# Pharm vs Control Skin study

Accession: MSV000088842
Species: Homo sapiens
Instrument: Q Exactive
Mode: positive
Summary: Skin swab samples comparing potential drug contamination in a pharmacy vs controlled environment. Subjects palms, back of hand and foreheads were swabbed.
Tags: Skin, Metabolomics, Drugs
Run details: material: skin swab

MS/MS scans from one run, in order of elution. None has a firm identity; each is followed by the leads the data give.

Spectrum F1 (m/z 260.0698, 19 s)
m/z 56.9653   7%, 70.0658   5% C4H8N+, 84.0808   21% C5H10N+, 95.0605   100% C5H7N2+, 121.0396   8% C6H5N2O+, 122.0272   15% C3H8NO2S+, 129.1024   9% C6H13N2O+, 131.0017   16%, 139.0503   16% C6H7N2O2+, 147.1131   5%, 149.0126   32%, 167.0228   6%, 214.0387   6%, 260.0705   13% C9H14N3O4S+ (precursor).
Result: Tentative composition C9H14N3O4S+.
Chance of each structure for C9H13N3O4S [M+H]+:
- NC(CSC(CC(=O)O)c1c[nH]cn1)C(=O)O: 0.49
- none of these: 0.51

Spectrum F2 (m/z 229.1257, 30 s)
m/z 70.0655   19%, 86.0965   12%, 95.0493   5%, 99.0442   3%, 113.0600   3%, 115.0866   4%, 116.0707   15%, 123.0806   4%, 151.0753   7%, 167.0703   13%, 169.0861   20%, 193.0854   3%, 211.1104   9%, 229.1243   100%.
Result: Small ions: 123.0806 C8H11O+, 116.0707 C5H10NO2+, 115.0866 C5H11N2O+, 113.0600 C6H9O2+, 99.0442 C5H7O2+, 95.0493 C6H7O+, 70.0655 C4H8N+. Possible markers: 70.0655 (proline immonium).

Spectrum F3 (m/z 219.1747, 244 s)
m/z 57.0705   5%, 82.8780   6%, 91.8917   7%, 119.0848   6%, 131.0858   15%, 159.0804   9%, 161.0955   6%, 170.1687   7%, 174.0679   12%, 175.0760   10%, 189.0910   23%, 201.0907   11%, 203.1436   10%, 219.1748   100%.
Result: Tentative composition C15H23O+.

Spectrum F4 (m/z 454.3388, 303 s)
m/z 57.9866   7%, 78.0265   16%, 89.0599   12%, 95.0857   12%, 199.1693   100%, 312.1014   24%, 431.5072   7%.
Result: Small ions: 95.0857 C7H11+, 89.0599 C4H9O2+.

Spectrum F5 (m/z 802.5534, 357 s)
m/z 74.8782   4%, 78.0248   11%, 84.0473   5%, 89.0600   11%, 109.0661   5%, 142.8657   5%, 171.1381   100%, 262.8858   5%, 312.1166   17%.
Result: Small ions: 171.1381 C10H19O2+, 89.0600 C4H9O2+.

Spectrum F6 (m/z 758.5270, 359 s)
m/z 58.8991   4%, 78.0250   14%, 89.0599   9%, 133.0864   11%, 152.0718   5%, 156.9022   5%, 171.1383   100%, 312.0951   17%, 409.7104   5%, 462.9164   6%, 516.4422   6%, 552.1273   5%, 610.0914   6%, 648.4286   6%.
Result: Small ions: 171.1383 C10H19O2+, 133.0864 C6H13O3+, 89.0599 C4H9O2+.

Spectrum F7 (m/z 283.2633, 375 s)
m/z 57.0705   21% C4H9+, 69.0703   22% C5H9+, 71.0859   12% C5H11+, 81.0703   22% C6H9+, 83.0857   25% C6H11+, 95.0856   20% C7H11+, 97.1014   22% C7H13+, 109.1015   15% C8H13+, 121.1012   23% C9H13+, 135.1173   15% C10H15+, 149.1332   18% C11H17+, 219.2112   26% C16H27+ (loss of C2H8O2), 237.2205   16%, 283.2636   100% C18H35O2+ (precursor).
Result: Ion formula C18H35O2+; adduct and structure open. Likely class: Fatty Acyls.
